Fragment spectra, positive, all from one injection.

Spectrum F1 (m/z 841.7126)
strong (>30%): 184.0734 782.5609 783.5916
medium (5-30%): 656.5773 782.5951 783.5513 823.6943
Best ion formula, uncertain: C49H98N2O6P+. A better scan would help confirm this. RT = 8.2 min

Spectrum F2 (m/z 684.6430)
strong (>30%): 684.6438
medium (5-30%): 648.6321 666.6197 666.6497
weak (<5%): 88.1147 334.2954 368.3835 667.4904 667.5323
Reads as inorganic or metal-containing ion. (p = 0.65). RT = 8.4 min

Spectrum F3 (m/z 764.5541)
strong (>30%): 623.5056 [C41H67O4+ (CH13NNaO3P lost)]
medium (5-30%): 579.5359
weak (<5%): 184.0734
A weak lead: PC O-34:3, C42H80NO7P, [M+Na]+. This ion alone may not settle the call. (p = 0.59). RT = 6.3 min

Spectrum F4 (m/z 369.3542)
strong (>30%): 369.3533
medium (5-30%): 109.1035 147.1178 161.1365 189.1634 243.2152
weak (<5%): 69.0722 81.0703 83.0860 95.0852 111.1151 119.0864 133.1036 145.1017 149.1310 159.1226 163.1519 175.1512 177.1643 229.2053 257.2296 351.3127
Best ion formula, uncertain: C27H45+. RT = 5.9 min

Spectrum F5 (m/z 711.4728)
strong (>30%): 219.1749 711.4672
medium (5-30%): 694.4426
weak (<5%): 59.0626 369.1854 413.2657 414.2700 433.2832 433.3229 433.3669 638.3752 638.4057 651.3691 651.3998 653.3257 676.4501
Neutral losses: NH3 to 694.4426. Tentative formulas, best first: C40H63N4O7+, score 0.21. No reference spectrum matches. RT = 3.6 min

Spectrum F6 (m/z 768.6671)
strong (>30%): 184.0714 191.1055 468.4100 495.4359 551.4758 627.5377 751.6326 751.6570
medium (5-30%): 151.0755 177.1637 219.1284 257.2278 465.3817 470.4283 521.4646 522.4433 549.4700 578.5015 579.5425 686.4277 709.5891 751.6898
Neutral losses: C3H9N to 709.5891. No confident formula. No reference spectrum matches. RT = 9.5 min

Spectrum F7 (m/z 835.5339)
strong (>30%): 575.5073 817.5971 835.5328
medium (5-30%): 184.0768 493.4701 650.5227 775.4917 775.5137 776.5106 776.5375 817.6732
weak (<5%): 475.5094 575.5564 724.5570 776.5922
Best ion formula, uncertain: C43H80O13P+. This ion alone may not settle the call. RT = 5.3 min

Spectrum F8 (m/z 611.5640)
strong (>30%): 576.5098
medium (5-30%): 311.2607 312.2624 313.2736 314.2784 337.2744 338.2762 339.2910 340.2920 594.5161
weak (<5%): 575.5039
Tentative formulas, best first: C38H75O5+, score 0.17. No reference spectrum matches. RT = 7.6 min

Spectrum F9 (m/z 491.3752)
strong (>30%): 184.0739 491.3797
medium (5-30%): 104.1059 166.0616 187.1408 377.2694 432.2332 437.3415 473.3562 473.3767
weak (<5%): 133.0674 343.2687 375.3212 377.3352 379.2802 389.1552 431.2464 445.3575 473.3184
Neutral losses: 3 H2O to 437.3415. Low-mass fragments fit 104.1059 C5H14NO+. No confident formula. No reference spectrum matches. RT = 1.2 min

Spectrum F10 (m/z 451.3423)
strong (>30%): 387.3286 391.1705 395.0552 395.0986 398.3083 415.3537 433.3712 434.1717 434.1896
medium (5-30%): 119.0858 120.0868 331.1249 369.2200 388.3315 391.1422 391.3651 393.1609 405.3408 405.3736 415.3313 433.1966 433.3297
Best ion formula, uncertain: C27H47O5+. RT = 1.1 min

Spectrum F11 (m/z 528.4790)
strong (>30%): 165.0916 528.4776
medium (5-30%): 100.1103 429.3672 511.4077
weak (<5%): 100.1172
Low-mass fragments fit 165.0916 C10H13O2+. Tentative formulas, best first: C35H62NO2+, score 0.58. If right, neutral C35H61NO2, [M+H]+. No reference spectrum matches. RT = 8.9 min

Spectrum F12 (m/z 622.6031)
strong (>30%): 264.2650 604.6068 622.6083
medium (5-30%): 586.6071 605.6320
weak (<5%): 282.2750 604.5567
Reads as inorganic or metal-containing ion. (p = 0.65). RT = 8.0 min

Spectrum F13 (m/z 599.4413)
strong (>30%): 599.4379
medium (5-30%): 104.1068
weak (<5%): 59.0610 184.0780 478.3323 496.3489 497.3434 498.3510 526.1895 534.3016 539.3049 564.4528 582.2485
Low-mass fragments fit 104.1068 C5H14NO+, 59.0610 C2H7N2+. No confident formula. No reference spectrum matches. RT = 1.8 min

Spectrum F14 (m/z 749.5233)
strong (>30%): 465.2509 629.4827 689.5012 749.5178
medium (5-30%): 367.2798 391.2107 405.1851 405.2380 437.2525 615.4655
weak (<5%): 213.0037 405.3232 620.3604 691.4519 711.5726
Neutral losses: C2H4O2 to 689.5012. Tentative formulas, best first: C42H74N2O7P+, score 0.09. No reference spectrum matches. RT = 3.2 min

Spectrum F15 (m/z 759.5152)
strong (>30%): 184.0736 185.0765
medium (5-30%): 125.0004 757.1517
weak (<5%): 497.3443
Tentative formulas, best first: C41H72N2NaO9+, score 0.08. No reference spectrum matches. RT = 6.3 min

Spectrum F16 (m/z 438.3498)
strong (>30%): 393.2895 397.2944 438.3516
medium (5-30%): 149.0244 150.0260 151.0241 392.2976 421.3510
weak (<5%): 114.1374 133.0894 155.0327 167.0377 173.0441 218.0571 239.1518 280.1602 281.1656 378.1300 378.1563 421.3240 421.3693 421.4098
Composition C26H46NO4+; not identified further. The selected precursor is its M+2 isotope peak. RT = 4.1 min

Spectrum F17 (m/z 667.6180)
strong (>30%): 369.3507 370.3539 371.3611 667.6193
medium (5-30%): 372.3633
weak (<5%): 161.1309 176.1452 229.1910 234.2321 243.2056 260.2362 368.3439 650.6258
Tentative formulas, best first: C44H79N2O2+, score 0.15. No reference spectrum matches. RT = 10.5 min

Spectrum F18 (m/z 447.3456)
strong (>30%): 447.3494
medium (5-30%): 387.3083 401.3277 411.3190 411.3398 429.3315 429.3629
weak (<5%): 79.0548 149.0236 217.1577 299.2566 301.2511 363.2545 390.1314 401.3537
Neutral losses: H2O to 429.3315. Low-mass fragments fit 79.0548 C6H7+. No confident formula. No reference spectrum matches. RT = 1.6 min

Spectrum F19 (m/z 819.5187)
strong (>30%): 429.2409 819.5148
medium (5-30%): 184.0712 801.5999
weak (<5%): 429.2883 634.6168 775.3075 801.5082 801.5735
Best ion formula, uncertain: C44H77NaO10P+. This ion alone may not settle the call. (p = 0.74). RT = 4.2 min

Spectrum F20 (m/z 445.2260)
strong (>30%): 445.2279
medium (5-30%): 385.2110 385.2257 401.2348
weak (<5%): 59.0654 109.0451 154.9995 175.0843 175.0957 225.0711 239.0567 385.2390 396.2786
Neutral losses: CO2 to 401.2348. Tentative formulas, best first: C23H30FN4O4+, score 0.11. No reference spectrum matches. RT = 1.9 min

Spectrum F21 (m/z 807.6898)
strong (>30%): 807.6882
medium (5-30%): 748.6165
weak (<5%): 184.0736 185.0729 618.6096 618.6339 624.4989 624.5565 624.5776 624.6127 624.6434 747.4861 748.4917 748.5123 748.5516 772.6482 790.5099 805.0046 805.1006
A weak lead: HexCer 43:2;O2, C49H93NO8, [M+H-H2O]+. The selected precursor is its M+1 isotope peak. (p = 0.51). RT = 8.2 min

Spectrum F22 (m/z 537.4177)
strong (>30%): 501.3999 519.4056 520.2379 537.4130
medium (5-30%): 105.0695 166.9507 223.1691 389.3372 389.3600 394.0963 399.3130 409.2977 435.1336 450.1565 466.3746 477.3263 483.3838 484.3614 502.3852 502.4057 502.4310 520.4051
Neutral losses: H2O to 519.4056, 3 H2O to 483.3838. Low-mass fragments fit 105.0695 C8H9+. No confident formula. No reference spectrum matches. RT = 1.2 min

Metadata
Run details: run type: pooled QC
Data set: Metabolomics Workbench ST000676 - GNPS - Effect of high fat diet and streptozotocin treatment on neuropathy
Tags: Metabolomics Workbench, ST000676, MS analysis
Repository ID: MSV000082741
